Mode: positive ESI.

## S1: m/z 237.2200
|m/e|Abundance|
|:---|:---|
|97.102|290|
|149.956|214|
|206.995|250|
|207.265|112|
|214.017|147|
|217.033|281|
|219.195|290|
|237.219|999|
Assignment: Tentative composition C16H29O+. This ion alone may not settle the call. Elutes at 1.4 min.

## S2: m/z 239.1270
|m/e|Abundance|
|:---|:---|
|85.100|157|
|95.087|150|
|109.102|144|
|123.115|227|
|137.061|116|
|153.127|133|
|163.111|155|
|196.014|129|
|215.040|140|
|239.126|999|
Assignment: Neutral losses: C3H2O3 to 153.127. Fragment formulas: 163.111 C11H15O+, 153.127 C10H17O+, 109.102 C8H13+, 85.100 C6H13+. Tentative composition C13H19O4+. Elutes at 2.3 min.

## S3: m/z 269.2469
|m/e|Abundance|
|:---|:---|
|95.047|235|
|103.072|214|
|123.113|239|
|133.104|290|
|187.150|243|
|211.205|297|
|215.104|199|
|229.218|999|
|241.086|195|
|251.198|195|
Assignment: Tentative composition C17H33O2+. This scan alone may not settle the call. Some main peaks are unassigned, so the spectrum may be mixed. Elutes at 2.4 min.

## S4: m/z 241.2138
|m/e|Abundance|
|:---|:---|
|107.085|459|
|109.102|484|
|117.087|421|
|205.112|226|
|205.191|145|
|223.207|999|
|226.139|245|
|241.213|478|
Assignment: Tentative composition C15H29O2+. Elutes at 4.8 min.

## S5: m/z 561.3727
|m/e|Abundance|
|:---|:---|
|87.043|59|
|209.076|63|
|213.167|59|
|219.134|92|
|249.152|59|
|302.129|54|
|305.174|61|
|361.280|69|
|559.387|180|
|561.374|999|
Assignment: Fragments with one fitting formula: 87.043 C4H7O2+. No formula scored well. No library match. Elutes at 8.2 min.

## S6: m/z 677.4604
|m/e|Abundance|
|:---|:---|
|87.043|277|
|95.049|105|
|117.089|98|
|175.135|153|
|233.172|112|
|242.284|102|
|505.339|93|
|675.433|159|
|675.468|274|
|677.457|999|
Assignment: Fragments with one fitting formula: 87.043 C4H7O2+. No formula scored well. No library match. Elutes at 8.6 min.

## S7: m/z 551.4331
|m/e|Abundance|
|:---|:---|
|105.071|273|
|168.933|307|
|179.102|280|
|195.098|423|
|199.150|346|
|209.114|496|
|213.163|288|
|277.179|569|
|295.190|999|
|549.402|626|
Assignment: Tentative composition C33H59O6+. This ion alone may not settle the call. Some main peaks are unassigned, so the spectrum may be mixed. Elutes at 8.8 min.

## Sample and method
Mass spectrometer: maXis
Run type: blank
Data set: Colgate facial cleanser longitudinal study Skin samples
